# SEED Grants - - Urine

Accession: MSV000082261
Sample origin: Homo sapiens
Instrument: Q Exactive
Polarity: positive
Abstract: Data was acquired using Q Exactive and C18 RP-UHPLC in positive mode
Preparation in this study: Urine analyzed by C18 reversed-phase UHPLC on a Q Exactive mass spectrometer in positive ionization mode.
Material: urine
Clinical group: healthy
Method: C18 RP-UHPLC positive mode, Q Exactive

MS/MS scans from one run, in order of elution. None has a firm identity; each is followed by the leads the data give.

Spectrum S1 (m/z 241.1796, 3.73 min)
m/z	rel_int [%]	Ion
57.0703	10	C4H9+ loss of C10H16O3
67.0545	13	C5H7+ loss of C9H18O3
69.0701	10	C5H9+ loss of C9H16O3
71.0858	100	C5H11+ loss of C9H14O3
79.0543	25	C6H7+ loss of C8H18O3
81.0699	19	C6H9+ loss of C8H16O3
85.0285	17	C4H5O2+ loss of C10H20O
85.1012	38	C6H13+ loss of C8H12O3
93.0698	28	C7H9+ loss of C7H16O3
95.0854	28	C7H11+ loss of C7H14O3
99.0804	96	C6H11O+ loss of C8H14O2
107.0855	30	C8H11+ loss of C6H14O3
109.0647	10	C7H9O+ loss of C7H16O2
109.1012	11	C8H13+ loss of C6H12O3
113.0960	38	C7H13O+ loss of C7H12O2
121.0647	16	C8H9O+ loss of C6H16O2
121.1010	29	C9H13+ loss of C5H12O3
131.0854	14	C10H11+ loss of C4H14O3
135.0803	32
139.1116	35	C9H15O+ loss of C5H10O2
149.0962	19
163.1480	19	C12H19+ loss of C2H6O3
177.1638	12	C13H21+ loss of CH2O2 + H2O
181.0858	77
187.1481	21	C14H19+ loss of 3 H2O
195.1742	19	C13H23O+ loss of CH2O2
205.1586	52	C14H21O+ loss of 2 H2O
223.1693	52	C14H23O2+ loss of H2O
ID: A weak lead: FA 14:2;O, C14H24O3, [M+H]+.

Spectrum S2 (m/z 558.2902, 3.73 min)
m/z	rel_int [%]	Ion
81.0701	3
85.0284	17	C4H5O2+
91.0541	3
93.0698	4
107.0855	8	C8H11+
119.0857	4
121.1010	5	C9H13+
135.1167	3
141.0182	18	C6H5O4+
149.1325	17	C11H17+
180.1026	9	C10H14NO2+
225.1635	4	C17H21+
243.1743	8	C17H23O+
253.1948	4
269.1904	9	C19H25O+
271.2052	3
299.1991	4
305.1751	4
311.2001	15
317.2119	3
329.2106	53	C21H29O3+
330.2153	8
347.2217	100	C21H31O4+
348.2250	9
364.2467	4	C21H34NO4+ loss of C6H10O7
365.2330	16	C21H33O5+ loss of C6H11NO6
382.2601	12	C21H36NO5+ loss of C6H8O6
558.2906	3	C27H44NO11+ precursor
ID: [M+NH4]+ of C27H40O11; a weak lead is CC12CCC(OC3OC(C(=O)O)C(O)C(O)C3O)CC1CCC1C2C(=O)CC2(C)C1CCC2(O)C(=O)CO or something close to it. Likely class: Steroids and steroid derivatives.
Possible structures for C27H40O11 [M+NH4]+ (probability): CC12CCC(OC3OC(C(=O)O)C(O)C(O)C3O)CC1CCC1C2C(=O)CC2(C)C1CCC2(O)C(=O)CO: 0.27; CC12CCC(O)CC1CCC1C2C(=O)CC2(C)C1CCC2(O)C(=O)COC1OC(C(=O)O)C(O)C(O)C1O: 0.08; Tetrahydroaldosterone-3-glucuronide, CC12CCC(OC3OC(C(=O)O)C(O)C(O)C3O)CC1CCC1C2C2CC3(C(O)O2)C(C(=O)CO)CCC13: 0.05; not listed: 0.60

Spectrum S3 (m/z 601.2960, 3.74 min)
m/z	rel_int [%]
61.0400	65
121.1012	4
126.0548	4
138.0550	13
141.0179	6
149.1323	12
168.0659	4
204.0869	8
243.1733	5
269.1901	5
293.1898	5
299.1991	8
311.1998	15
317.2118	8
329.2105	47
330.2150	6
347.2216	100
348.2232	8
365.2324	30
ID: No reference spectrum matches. Tentative formulas, best first: C28H45N2O12+ 0.23. Fragments with one fitting formula: 149.1323 C11H17+, 138.0550 C7H8NO2+.

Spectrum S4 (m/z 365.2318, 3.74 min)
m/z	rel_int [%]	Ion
67.0546	26	C5H7+
69.0701	15	C5H9+
81.0700	38	C6H9+
85.0284	30	C4H5O2+
93.0697	42	C7H9+
95.0854	45	C7H11+
105.0695	14	C8H9+
107.0854	44	C8H11+
109.1012	16	C8H13+
110.0713	86
119.0856	27	C9H11+
121.0645	27	C8H9O+
121.1009	32	C9H13+
123.0802	15	C8H11O+
135.1168	62	C10H15+
147.1167	26	C11H15+
149.1324	25	C11H17+
153.1273	35	C10H17O+
156.0767	46
175.1118	24	C12H15O+ loss of C9H18O4
189.0885	43
199.0216	55
225.1640	28
243.1732	26	C17H23O+ loss of C4H10O4
299.2007	14	C20H27O2+ loss of CH6O3
311.2008	55	C21H27O2+ loss of 3 H2O
329.2112	100	C21H29O3+ loss of 2 H2O
347.2214	98	C21H31O4+ loss of H2O
ID: [M+H]+ of C21H32O5; best candidate, uncertain: Tetrahydrocortisone, CC12CCC(O)CC1CCC1C2C(=O)CC2(C)C1CCC2(O)C(=O)CO.
Possible structures for C21H32O5 [M+H]+ (probability): Tetrahydrocortisone, CC12CCC(O)CC1CCC1C2C(=O)CC2(C)C1CCC2(O)C(=O)CO: 0.65; 18-Hydroxy-11-dehydrotetrahydrocorticosterone, CC12CCC(O)CC1CCC1C2C(=O)CC2(CO)C(C(=O)CO)CCC12: 0.21; CC12C(=CC(=O)CC1O)CCC1C2CCC2(C)C1CCC2(O)C(O)CO: 0.04; not listed: 0.10

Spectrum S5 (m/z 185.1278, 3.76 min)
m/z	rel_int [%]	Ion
69.0702	4	C5H9+ loss of C4H8N2O2
70.0654	3
71.0494	3
79.0544	3
81.0701	4	C6H9+ loss of C3H8N2O2
83.0854	4
84.9597	41
93.0699	6	C7H9+ loss of C2H8N2O2
98.0600	8	C5H8NO+ loss of C4H9NO
98.9865	7
100.0755	7	C5H10NO+ loss of C4H7NO
102.9702	9
107.0855	6	C8H11+ loss of CH6N2O2
116.9971	11
120.9808	6
121.1010	9
125.1072	25	C7H13N2+ loss of C2H4O2
126.0551	5	C6H8NO2+ loss of C3H9N
126.0913	100	C7H12NO+ loss of C2H5NO
135.0076	17
139.1115	5
143.1179	13	C7H15N2O+ loss of C2H2O
144.9920	6
149.0960	4
163.0025	21
167.0817	3
185.1287	21	C9H17N2O2+ precursor
ID: Likely formula C9H16N2O2 ([M+H]+, ion C9H17N2O2+).
Possible structures for C9H16N2O2 [M+H]+ (probability): N-[3-(2-oxopyrrolidin-1-yl)propyl]acetamide, CC(=O)NCCCN1CCCC1=O: 0.46; not listed: 0.54

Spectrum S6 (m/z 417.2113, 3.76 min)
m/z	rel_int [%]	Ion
57.0703	11	C4H9+
67.0546	11	C5H7+
71.0858	30	C5H11+
79.0544	10	C6H7+
81.0700	20	C6H9+
85.0284	10	C4H5O2+
85.1012	36	C6H13+
93.0698	22	C7H9+
95.0855	29	C7H11+
99.0804	46	C6H11O+
107.0854	20	C8H11+
109.1011	16	C8H13+
113.0960	51	C7H13O+
121.1010	26	C9H13+
131.0854	11	C10H11+
135.0803	14	C9H11O+
139.1116	45	C9H15O+
149.0233	72	C8H5O3+
149.0961	16	C10H13O+
150.0264	11
163.1481	20	C12H19+
177.1636	11	C13H21+
187.1479	26	C14H19+
205.1587	54	C14H21O+
223.0965	12	C12H15O4+ loss of C8H18O5
223.1692	100	C14H23O2+ loss of C6H10O7
241.1795	10	C14H25O3+ loss of C6H8O6
278.1743	11
ID: Likely formula C20H32O9 ([M+H]+, ion C20H33O9+).

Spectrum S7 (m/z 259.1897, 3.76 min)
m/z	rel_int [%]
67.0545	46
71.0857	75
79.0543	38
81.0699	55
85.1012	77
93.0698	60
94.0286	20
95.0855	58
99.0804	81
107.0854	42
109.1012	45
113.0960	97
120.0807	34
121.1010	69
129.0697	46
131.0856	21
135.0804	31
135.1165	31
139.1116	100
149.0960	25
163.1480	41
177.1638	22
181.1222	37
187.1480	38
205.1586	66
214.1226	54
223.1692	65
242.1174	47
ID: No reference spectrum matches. No confident formula. Mass differences fit 2 H2O to 223.1692, 3 H2O to 205.1586. Fragments with one fitting formula: 120.0807 C8H10N+, 113.0960 C7H13O+, 109.1012 C8H13+, 99.0804 C6H11O+, 95.0855 C7H11+, 85.1012 C6H13+, 81.0699 C6H9+, 71.0857 C5H11+, 67.0545 C5H7+. Often a marker: 120.0807 (phenylalanine immonium); isomers are possible.

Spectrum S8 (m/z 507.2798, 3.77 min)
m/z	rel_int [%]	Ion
67.0545	17	C5H7+
69.0701	19	C5H9+
79.0543	19	C6H7+
81.0699	48	C6H9+
83.0856	25	C6H11+
85.0284	56	C4H5O2+
93.0699	46	C7H9+
95.0854	65	C7H11+
107.0853	43	C8H11+
109.1011	35	C8H13+
121.1010	52	C9H13+
123.1165	16	C9H15+
125.0959	17	C8H13O+
133.1012	28	C10H13+
135.1166	50	C10H15+
139.1118	18	C9H15O+
141.0180	19	C6H5O4+
145.1011	21	C11H13+
147.1165	18	C11H15+
149.1323	18	C11H17+
158.0444	18
159.1170	16	C12H15+
176.0549	16
259.2049	30	C18H27O+
277.2160	100	C18H29O2+
295.2316	24
313.2112	25
331.1878	26
ID: Likely formula C24H42O11 ([M+H]+, ion C24H43O11+).

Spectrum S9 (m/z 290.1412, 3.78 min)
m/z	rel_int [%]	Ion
67.0544	5	C5H7+
69.0701	6	C5H9+
71.0494	29	C4H7O+
76.0217	13	C2H6NS+
81.0700	9	C6H9+
93.0700	6	C7H9+ loss of C6H15NO4S
95.0854	8	C7H11+ loss of C6H13NO4S
107.0852	6	C8H11+ loss of C5H13NO4S
109.1011	7	C8H13+ loss of C5H11NO4S
118.0319	13	C4H8NOS+ loss of C9H16O3
119.0852	5	C9H11+ loss of C4H13NO4S
122.0269	100	C3H8NO2S+ loss of C10H16O2
127.1116	15	C8H15O+ loss of C5H9NO3S
130.0499	7	C5H8NO3+ loss of C8H16OS
135.1167	5	C10H15+ loss of C3H9NO4S
146.0269	9	C5H8NO2S+ loss of C8H16O2
147.1165	5	C11H15+ loss of C2H9NO4S
163.1120	5	C11H15O+ loss of C2H9NO3S
164.0375	49	C5H10NO3S+ loss of C8H14O
166.0860	5	C9H12NO2+ loss of C4H12O2S
171.1170	5
189.1276	6	C13H17O+ loss of H7NO3S
207.1381	9	C13H19O2+ loss of H5NO2S
209.1530	6	C13H21O2+ loss of H3NO2S
235.1328	24
236.1357	7
237.1490	7
253.1414	5
ID: Likely formula C13H23NO4S ([M+H]+, ion C13H24NO4S+). A better scan would help confirm this.

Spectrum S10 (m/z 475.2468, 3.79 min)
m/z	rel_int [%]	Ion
60.0812	14	C3H10N+
67.0545	4	C5H7+
69.0702	3
81.0700	9	C6H9+
84.0808	4
85.0285	100	C4H5O2+
95.0492	5	C6H7O+
109.1013	6	C8H13+
122.0269	21	C3H8NO2S+
123.1167	10	C9H15+
130.0863	15	C6H12NO2+
133.1011	4	C10H13+
144.1019	10	C7H14NO2+
146.0269	3
151.1117	14	C10H15O+
164.0375	13	C5H10NO3S+
169.1222	14	C10H17O2+
221.1535	3
253.1432	31	C14H21O4+
298.2004	6	C16H28NO4+ loss of C6H11NO3S
475.2470	62	C22H39N2O7S+ precursor
ID: Likely formula C22H38N2O7S ([M+H]+, ion C22H39N2O7S+).
Possible structures for C22H38N2O7S [M+H]+ (probability): CCCCCC=CC(CC(=O)OC(CC(=O)[O-])C[N+](C)(C)C)SCC(NC(C)=O)C(=O)O (in silico): 0.15; not listed: 0.85

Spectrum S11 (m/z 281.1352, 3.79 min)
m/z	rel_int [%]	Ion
58.0656	4
67.0545	4	C5H7+
81.0700	9	C6H9+
93.0699	8	C7H9+ loss of C6H13NaO5
95.0854	7	C7H11+ loss of C6H11NaO5
105.0696	5	C8H9+ loss of C5H13NaO5
107.0855	7	C8H11+ loss of C5H11NaO5
109.1012	4	C8H13+ loss of C5H9NaO5
119.0855	6	C9H11+ loss of C4H11NaO5
121.1011	5	C9H13+ loss of C4H9NaO5
123.1165	9	C9H15+ loss of C4H7NaO5
133.1011	5	C10H13+ loss of C3H9NaO5
135.0803	5	C9H11O+ loss of C4H11NaO4
145.1008	4	C11H13+ loss of C2H9NaO5
149.0960	4	C10H13O+ loss of C3H9NaO4
157.1012	4	C12H13+ loss of CH9NaO5
164.1068	5
171.1274	4
185.1324	6
199.1483	6
202.1074	4
203.1435	4
217.1586	5
227.1422	6
245.1534	16
263.1635	10
276.1111	6
281.1357	100	C13H22NaO5+ precursor
ID: Composition C13H22NaO5+; not identified further. This ion alone may not settle the call.

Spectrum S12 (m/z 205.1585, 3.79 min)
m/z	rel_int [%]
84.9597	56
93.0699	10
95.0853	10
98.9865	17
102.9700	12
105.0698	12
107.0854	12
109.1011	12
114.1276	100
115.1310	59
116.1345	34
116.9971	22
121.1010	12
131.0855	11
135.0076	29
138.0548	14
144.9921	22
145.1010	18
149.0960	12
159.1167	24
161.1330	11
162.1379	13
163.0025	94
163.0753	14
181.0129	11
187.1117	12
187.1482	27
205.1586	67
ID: Ion formula probably C14H21O+. Much of the strong signal is not assigned to this ion.

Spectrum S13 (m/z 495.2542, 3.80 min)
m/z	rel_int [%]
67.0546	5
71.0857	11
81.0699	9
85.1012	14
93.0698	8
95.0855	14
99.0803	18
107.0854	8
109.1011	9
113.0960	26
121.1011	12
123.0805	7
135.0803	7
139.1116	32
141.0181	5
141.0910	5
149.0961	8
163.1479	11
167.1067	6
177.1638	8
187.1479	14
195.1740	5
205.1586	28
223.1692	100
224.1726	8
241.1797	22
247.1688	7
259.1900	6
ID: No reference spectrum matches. Tentative formulas, best first: C21H39N2O11+ 0.41. Fragments with one fitting formula: 163.1479 C12H19+, 149.0961 C10H13O+, 141.0910 C8H13O2+, 139.1116 C9H15O+, 123.0805 C8H11O+, 121.1011 C9H13+, 113.0960 C7H13O+, 109.1011 C8H13+, 107.0854 C8H11+, 99.0803 C6H11O+, 95.0855 C7H11+, 93.0698 C7H9+, 85.1012 C6H13+, 81.0699 C6H9+, 71.0857 C5H11+, 67.0546 C5H7+.

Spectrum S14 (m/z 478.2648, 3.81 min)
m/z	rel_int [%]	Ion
61.0400	10
81.0700	12	C6H9+
85.0283	7	C4H5O2+
93.0698	10	C7H9+
95.0855	18	C7H11+
105.0699	9	C8H9+
107.0856	8	C8H11+
109.1012	23	C8H13+
119.0852	9	C9H11+
121.0648	9	C8H9O+
121.1014	7	C9H13+
133.1011	11	C10H13+
135.1167	9	C10H15+
139.0753	9	C8H11O2+
141.0183	8	C6H5O4+
147.1165	7	C11H15+
153.0910	7	C9H13O2+
175.0393	10	C10H7O3+
187.1478	10	C14H19+
189.1636	34	C14H21+
195.1376	7	C12H19O2+
203.1790	7	C15H23+
213.1638	14	C16H21+
223.1692	14	C14H23O2+
231.1743	25	C16H23O+
249.1846	100	C16H25O2+
267.1952	19	C16H27O3+
302.1741	7
ID: Ion formula probably C22H40NO10+. A better scan would help confirm this.

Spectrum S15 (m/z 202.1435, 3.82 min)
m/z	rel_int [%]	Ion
114.1276	100	C7H16N+ loss of C3H4O3
156.1382	11	C9H18NO+ loss of CH2O2
160.1331	15	C8H18NO2+ loss of C2H2O
ID: Likely N-Acetylaminooctanoic acid, CCCCCCC(NC(C)=O)C(=O)O (C10H19NO3, [M+H]+). Likely class: Carboxylic acids and derivatives.
Possible structures for C10H19NO3 [M+H]+ (probability): N-Acetylaminooctanoic acid, CCCCCCC(NC(C)=O)C(=O)O: 0.73; not listed: 0.27

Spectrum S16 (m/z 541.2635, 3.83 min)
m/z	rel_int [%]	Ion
85.0285	5	C4H5O2+
93.0699	4	C7H9+
95.0854	4	C7H11+
141.0180	9	C6H5O4+
147.1167	5	C11H15+
149.1325	16	C11H17+
161.0963	4	C11H13O+
175.1117	5	C12H15O+
225.1635	7	C17H21+
227.1427	4
243.1742	9	C17H23O+
251.1788	5	C19H23+
253.1950	6	C19H25+
265.1947	4
269.1895	13	C19H25O+
271.2051	9	C19H27O+
281.1896	5	C20H25O+
283.2046	5	C20H27O+
287.1999	4	C19H27O2+
293.1891	8	C21H25O+
299.1997	12	C20H27O2+
311.1996	25	C21H27O2+
317.2108	8	C20H29O3+
329.2107	77	C21H29O3+
330.2140	8
347.2216	100	C21H31O4+ loss of C6H10O7
348.2251	10
365.2322	13	C21H33O5+ loss of C6H8O6
ID: [M+H]+ of C27H40O11; a weak lead is CC12CCC(OC3OC(C(=O)O)C(O)C(O)C3O)CC1CCC1C2C(=O)CC2(C)C1CCC2(O)C(=O)CO or something close to it. Likely class: Steroids and steroid derivatives.
Possible structures for C27H40O11 [M+H]+ (probability): CC12CCC(OC3OC(C(=O)O)C(O)C(O)C3O)CC1CCC1C2C(=O)CC2(C)C1CCC2(O)C(=O)CO: 0.33; CC12CCC(O)CC1CCC1C2C(=O)CC2(C)C1CCC2(O)C(=O)COC1OC(C(=O)O)C(O)C(O)C1O: 0.23; not listed: 0.44

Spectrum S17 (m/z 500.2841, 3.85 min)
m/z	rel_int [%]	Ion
81.0699	7	C6H9+
85.0284	6	C4H5O2+
97.0646	8	C6H9O+
127.0752	7	C7H11O2+
137.0960	9	C9H13O+
141.0181	25	C6H5O4+
145.1009	6	C11H13+
149.0961	100	C10H13O+
150.0995	21
151.0752	13	C9H11O2+
159.1167	7	C12H15+
161.1327	8	C12H17+
162.1125	22	C7H16NO3+
171.1170	13	C13H15+
175.1480	7	C13H19+
180.1016	7	C10H14NO2+
197.1320	8	C15H17+
211.1481	6	C16H19+
213.1638	15	C16H21+
245.1534	54	C16H21O2+
246.1568	21
253.1946	54	C19H25+
263.1640	12	C16H23O3+
271.2051	99	C19H27O+
272.2086	8
289.2150	20	C19H29O2+
447.2368	12	C25H35O7+ loss of 2 H2O + NH3
465.2490	6	C25H37O8+ loss of H2O + NH3
ID: Ion formula probably C25H42NO9+. Likely class: Steroids and steroid derivatives.

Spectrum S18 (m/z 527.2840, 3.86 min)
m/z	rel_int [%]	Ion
81.0700	5	C6H9+
85.0285	8	C4H5O2+
95.0855	7	C7H11+
102.0912	7
109.1011	11	C8H13+
113.0234	5	C5H5O3+
121.1012	6	C9H13+
133.0495	6	C5H9O4+
141.0180	25	C6H5O4+
145.1013	5	C11H13+
147.1168	5	C11H15+
151.0755	7	C9H11O2+
159.0284	8	C6H7O5+
159.1170	5	C12H15+
173.0959	6	C12H13O+
179.0545	7	C6H11O6+
187.1116	100	C13H15O+
188.1148	24
199.1109	6	C14H15O+
251.1814	7
255.2105	6	C19H27+
269.1894	54	C19H25O+
270.1928	23
297.2202	9	C21H29O+
315.1948	6	C20H27O3+
315.2317	17	C21H31O2+
333.2415	42	C21H33O3+ loss of C6H10O7
351.2144	27
ID: Likely formula C27H42O10 ([M+H]+, ion C27H43O10+). Likely class: Steroids and steroid derivatives.

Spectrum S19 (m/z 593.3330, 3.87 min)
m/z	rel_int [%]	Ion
285.1592	5	C17H21N2O2+
292.1177	3
343.1652	50	C19H23N2O4+
344.1718	100	C19H24N2O4+•
345.1740	13
468.2481	10	C26H34N3O5+ loss of C7H11NO
469.2558	6
593.3326	14	C33H45N4O6+ precursor
ID: Likely formula C33H44N4O6 ([M+H]+, ion C33H45N4O6+). Likely class: Tetrapyrroles and derivatives.
Possible structures for C33H44N4O6 [M+H]+ (probability): CCC1=C(C)C(Cc2[nH]c(C=C3N=C(CC4NC(=O)C(C)C4CC)C(C)=C3CCC(=O)O)c(CCC(=O)O)c2C)NC1=O (in silico): 0.16; not listed: 0.84
